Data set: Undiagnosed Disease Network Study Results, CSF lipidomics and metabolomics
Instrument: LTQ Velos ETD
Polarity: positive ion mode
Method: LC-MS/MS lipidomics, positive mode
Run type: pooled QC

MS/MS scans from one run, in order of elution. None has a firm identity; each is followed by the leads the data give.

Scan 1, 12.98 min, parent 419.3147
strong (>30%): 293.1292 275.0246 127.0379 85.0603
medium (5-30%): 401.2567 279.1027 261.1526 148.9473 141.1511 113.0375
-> Ion formula probably C26H43O4+. This scan alone may not settle the call. Much of the strong signal is not assigned to this ion.

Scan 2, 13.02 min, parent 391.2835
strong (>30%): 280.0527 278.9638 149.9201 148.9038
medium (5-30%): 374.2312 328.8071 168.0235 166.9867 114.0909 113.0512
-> Ion formula probably C24H39O4+. This scan alone may not settle the call. Much of the strong signal is not assigned to this ion.

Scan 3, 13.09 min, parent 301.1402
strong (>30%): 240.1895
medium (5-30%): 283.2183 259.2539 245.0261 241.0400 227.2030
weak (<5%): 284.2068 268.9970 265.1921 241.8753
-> Composition C16H22NaO4+; not identified further. This scan alone may not settle the call.

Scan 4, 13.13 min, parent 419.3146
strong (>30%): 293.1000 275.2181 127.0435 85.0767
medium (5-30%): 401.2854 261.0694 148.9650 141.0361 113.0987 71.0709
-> Ion formula probably C26H43O4+. This scan alone may not settle the call. Much of the strong signal is not assigned to this ion.

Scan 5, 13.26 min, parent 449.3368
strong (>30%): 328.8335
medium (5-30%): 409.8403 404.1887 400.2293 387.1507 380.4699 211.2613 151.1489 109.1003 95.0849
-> Ion formula probably C26H45N2O4+. This scan alone may not settle the call.

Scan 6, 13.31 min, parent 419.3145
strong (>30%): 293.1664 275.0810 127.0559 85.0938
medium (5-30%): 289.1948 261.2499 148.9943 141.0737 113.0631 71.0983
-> Composition C26H43O4+; not identified further. This scan alone may not settle the call. Much of the strong signal is not assigned to this ion.

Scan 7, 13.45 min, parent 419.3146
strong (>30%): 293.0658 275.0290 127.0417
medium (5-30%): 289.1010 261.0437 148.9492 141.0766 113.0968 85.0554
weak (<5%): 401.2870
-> Ion formula probably C26H43O4+. This scan alone may not settle the call. Much of the strong signal is not assigned to this ion.

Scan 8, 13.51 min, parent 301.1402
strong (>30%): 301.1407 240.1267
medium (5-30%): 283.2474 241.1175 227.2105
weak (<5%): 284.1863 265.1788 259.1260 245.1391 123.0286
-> Composition C16H22NaO4+; not identified further. Another ion of the same compound would help confirm this.

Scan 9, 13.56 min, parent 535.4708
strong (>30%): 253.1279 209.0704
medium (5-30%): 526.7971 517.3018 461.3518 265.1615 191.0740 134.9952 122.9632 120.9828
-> Composition C34H63O4+; not identified further. This scan alone may not settle the call.

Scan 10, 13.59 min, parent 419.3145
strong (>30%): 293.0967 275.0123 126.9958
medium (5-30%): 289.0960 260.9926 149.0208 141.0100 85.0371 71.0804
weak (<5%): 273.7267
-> Composition C26H43O4+; not identified further. This scan alone may not settle the call. Much of the strong signal is not assigned to this ion.

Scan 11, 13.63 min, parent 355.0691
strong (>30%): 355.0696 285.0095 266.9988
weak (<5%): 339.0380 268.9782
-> Likely siloxane background ion. (p = 0.95)

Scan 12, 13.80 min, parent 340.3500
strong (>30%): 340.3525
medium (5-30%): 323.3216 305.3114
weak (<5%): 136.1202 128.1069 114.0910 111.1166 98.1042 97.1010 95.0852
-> Small ions: 128.1069 C7H14NO+, 114.0910 C6H12NO+, 111.1166 C8H15+, 97.1010 C7H13+, 95.0852 C7H11+. Formula: undetermined. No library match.

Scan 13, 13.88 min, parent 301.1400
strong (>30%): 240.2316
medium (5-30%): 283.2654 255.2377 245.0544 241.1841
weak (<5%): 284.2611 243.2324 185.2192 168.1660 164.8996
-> Ion formula probably C16H22NaO4+. Another ion of the same compound would help confirm this.

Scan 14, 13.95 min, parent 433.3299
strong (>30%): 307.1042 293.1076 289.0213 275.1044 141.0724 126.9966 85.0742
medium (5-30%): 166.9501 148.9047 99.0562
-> Ion formula probably C27H45O4+. This scan alone may not settle the call. Much of the strong signal is not assigned to this ion.

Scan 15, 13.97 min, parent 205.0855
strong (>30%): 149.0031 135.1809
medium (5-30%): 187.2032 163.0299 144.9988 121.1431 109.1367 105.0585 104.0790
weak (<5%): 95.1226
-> Ion formula probably C12H13O3+. This scan alone may not settle the call. Much of the strong signal is not assigned to this ion.

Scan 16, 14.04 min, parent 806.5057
strong (>30%): 806.5088 [C48H69N3NaO6+ precursor]
medium (5-30%): 588.3414 370.1738 [C18H25N3NaO4+] 241.1565 [C15H22NaO+] 219.1745 [C15H23O+] 152.0068 [C3H3N3NaO3+]
weak (<5%): 589.3443 371.1769 220.1777 184.0735
-> [M+Na]+ of C48H69N3O6; a weak lead is CC(C)Cc1cc(Cn2c(=O)n(Cc3cc(CC(C)C)c(O)c(C(C)(C)C)c3)c(=O)n(Cc3cc(CC(C)C)c(O)c(C(C)(C)C)c3)c2=O)cc(C(C)(C)C)c1O or something close to it. Likely class: Benzene and substituted derivatives. (p = 0.51).
Ranked candidates for C48H69N3O6 [M+Na]+: 0.30 Irganox 3114, CC(C)(C)c1cc(Cn2c(=O)n(Cc3cc(C(C)(C)C)c(O)c(C(C)(C)C)c3)c(=O)n(Cc3cc(C(C)(C)C)c(O)c(C(C)(C)C)c3)c2=O)cc(C(C)(C)C)c1O | 0.03 CC(C)Cc1cc(Cn2c(=O)n(Cc3cc(CC(C)C)c(O)c(C(C)(C)C)c3)c(=O)n(Cc3cc(CC(C)C)c(O)c(C(C)(C)C)c3)c2=O)cc(C(C)(C)C)c1O | 0.67 other

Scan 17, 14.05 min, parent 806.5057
strong (>30%): 588.3455 [C38H47NNaO3+] 370.1613 [C19H25NNaO5+]
medium (5-30%): 241.1427 [C13H21O4+]
weak (<5%): 589.2653
-> C48H69N3NaO6+; most likely C48H69N3O6 as [M+Na]+. No structure assigned. Likely class: Benzene and substituted derivatives. This scan alone may not settle the call. (p = 0.75).
Ranked candidates for C48H69N3O6 [M+Na]+: 0.30 Irganox 3114, CC(C)(C)c1cc(Cn2c(=O)n(Cc3cc(C(C)(C)C)c(O)c(C(C)(C)C)c3)c(=O)n(Cc3cc(C(C)(C)C)c(O)c(C(C)(C)C)c3)c2=O)cc(C(C)(C)C)c1O | 0.70 other

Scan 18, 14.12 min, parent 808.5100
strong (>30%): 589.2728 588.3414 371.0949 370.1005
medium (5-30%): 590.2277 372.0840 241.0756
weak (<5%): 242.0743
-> Ion formula probably C48H69N3NaO6+. What was isolated is the M+2 isotope of that ion. (p = 0.60)

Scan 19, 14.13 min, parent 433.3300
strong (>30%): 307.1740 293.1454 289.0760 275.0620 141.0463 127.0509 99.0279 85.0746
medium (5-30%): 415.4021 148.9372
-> Ion formula probably C27H45O4+. This scan alone may not settle the call. Much of the strong signal is not assigned to this ion.

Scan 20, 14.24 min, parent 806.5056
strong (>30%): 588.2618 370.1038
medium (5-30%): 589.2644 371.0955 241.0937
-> Ion formula probably C48H69N3NaO6+. This scan alone may not settle the call. Much of the strong signal is not assigned to this ion.

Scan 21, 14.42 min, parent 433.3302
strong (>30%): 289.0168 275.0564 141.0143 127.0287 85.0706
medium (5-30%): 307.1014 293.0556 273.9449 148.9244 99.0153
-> Ion formula probably C27H45O4+. This scan alone may not settle the call. Much of the strong signal is not assigned to this ion.

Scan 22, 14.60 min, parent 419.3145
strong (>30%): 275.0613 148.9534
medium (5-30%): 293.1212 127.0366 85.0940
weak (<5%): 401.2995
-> Composition C26H43O4+; not identified further. This scan alone may not settle the call. Much of the strong signal is not assigned to this ion.

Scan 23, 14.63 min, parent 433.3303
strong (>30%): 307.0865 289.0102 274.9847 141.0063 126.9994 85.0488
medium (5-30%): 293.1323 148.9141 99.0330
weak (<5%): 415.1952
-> Ion formula probably C27H45O4+. This scan alone may not settle the call. Much of the strong signal is not assigned to this ion.

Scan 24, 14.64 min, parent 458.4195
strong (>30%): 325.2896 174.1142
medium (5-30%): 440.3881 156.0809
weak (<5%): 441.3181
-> Ion formula probably C27H56NO4+. This scan alone may not settle the call.

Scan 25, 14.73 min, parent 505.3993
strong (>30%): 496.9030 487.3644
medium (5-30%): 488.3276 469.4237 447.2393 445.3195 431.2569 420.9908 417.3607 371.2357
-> Ion formula probably C30H53N2O4+. This scan alone may not settle the call.

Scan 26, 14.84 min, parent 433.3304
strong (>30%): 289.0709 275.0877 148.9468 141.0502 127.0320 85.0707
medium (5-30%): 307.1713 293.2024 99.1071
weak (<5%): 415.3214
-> Ion formula probably C27H45O4+. This scan alone may not settle the call. Much of the strong signal is not assigned to this ion.

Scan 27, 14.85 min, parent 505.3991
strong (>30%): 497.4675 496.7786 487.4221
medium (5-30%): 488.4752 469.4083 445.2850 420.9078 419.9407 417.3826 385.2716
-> Ion formula probably C30H53N2O4+. This scan alone may not settle the call. Much of the strong signal is not assigned to this ion.

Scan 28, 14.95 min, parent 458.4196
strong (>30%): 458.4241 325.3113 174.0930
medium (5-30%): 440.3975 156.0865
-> Ion formula probably C27H56NO4+. This scan alone may not settle the call.

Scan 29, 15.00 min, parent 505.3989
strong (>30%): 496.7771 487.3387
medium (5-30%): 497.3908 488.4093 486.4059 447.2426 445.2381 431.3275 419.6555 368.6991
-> Ion formula probably C30H53N2O4+. This scan alone may not settle the call. Much of the strong signal is not assigned to this ion.

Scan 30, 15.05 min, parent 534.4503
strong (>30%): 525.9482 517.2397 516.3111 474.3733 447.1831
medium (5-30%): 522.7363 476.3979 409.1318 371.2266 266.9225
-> Ion formula probably C33H60NO4+. This scan alone may not settle the call. Much of the strong signal is not assigned to this ion.

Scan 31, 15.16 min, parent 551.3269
strong (>30%): 439.2029 [C26H32O4P+]
medium (5-30%): 495.2655 [C30H40O4P+] 383.1404 [C22H24O4P+]
weak (<5%): 327.0776
-> Tentatively bis(2,4-ditert-butylphenyl) phenyl phosphate, CC(C)(C)c1ccc(OP(=O)(Oc2ccccc2)Oc2ccc(C(C)(C)C)cc2C(C)(C)C)c(C(C)(C)C)c1 (C34H47O4P, [M+H]+). (p = 0.55).
Ranked candidates for C34H47O4P [M+H]+: 0.55 bis(2,4-ditert-butylphenyl) phenyl phosphate, CC(C)(C)c1ccc(OP(=O)(Oc2ccccc2)Oc2ccc(C(C)(C)C)cc2C(C)(C)C)c(C(C)(C)C)c1 | 0.45 other

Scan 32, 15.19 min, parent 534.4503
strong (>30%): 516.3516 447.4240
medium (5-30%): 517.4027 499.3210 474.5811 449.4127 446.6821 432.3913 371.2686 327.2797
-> Ion formula probably C33H60NO4+. This scan alone may not settle the call.

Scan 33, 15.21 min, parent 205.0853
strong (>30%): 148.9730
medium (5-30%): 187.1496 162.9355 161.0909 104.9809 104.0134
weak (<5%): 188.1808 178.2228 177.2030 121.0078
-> Ion formula probably C12H13O3+. This scan alone may not settle the call. Much of the strong signal is not assigned to this ion.

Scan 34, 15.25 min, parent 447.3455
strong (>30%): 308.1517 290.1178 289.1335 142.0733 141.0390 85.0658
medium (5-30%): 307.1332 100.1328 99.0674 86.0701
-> Ion formula probably C28H47O4+. This scan alone may not settle the call. Much of the strong signal is not assigned to this ion.
